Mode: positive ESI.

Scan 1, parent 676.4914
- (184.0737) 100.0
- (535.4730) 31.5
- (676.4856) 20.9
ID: Tentative composition C36H71NO8P+. Likely class: Glycerophospholipids. (p = 0.84).
Assigned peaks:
535.4730 = C34H63O4+
676.4856 = precursor

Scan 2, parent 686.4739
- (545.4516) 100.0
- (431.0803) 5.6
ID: Tentative composition C37H69NO8P+. (p = 0.72).
Assigned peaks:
545.4516 = C35H61O4+

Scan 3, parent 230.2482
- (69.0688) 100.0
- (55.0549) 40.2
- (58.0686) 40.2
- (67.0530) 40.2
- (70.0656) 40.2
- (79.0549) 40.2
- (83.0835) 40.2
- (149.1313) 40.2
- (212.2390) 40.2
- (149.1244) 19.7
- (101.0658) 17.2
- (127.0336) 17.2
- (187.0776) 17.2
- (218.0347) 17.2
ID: Tentative composition C14H32NO+. (p = 0.74).
Assigned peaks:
55.0549 = C4H7+
67.0530 = C5H7+
69.0688 = C5H9+
70.0656 = C4H8N+
212.2390 = C14H30N+ loss of H2O

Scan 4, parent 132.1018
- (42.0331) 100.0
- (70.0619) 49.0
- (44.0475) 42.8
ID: C6H14NO2+; most likely C6H13NO2 as [M+H]+. No structure assigned. (p = 0.84).
Assigned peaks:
42.0331 = C2H4N+ loss of C4H10O2
Possible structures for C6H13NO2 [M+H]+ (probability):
4-(2-Hydroxyethyl)morpholine, OCCN1CCOCC1 (0.34)
something else (0.66)

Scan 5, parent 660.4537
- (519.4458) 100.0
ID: Tentative composition C35H67NO8P+. (p = 0.80).
Assigned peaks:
519.4458 = C33H59O4+

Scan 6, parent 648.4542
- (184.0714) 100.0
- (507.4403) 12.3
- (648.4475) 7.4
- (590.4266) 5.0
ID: Tentative composition C34H67NO8P+. (p = 0.81).
Assigned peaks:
184.0714 = C5H15NO4P+
507.4403 = C32H59O4+

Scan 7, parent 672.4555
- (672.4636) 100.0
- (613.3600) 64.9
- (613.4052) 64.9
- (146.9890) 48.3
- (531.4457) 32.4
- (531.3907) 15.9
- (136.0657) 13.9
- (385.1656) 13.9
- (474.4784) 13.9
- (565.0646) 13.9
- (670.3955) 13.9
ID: Tentative composition C34H68NNaO8P+. Another ion of the same compound would help confirm this.

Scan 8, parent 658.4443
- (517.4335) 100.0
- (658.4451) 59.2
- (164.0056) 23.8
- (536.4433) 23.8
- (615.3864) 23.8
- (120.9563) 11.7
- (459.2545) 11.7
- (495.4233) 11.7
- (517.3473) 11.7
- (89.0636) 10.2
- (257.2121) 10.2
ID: Ion formula C33H66NNaO8P+; adduct and structure open. Another ion of the same compound would help confirm this.
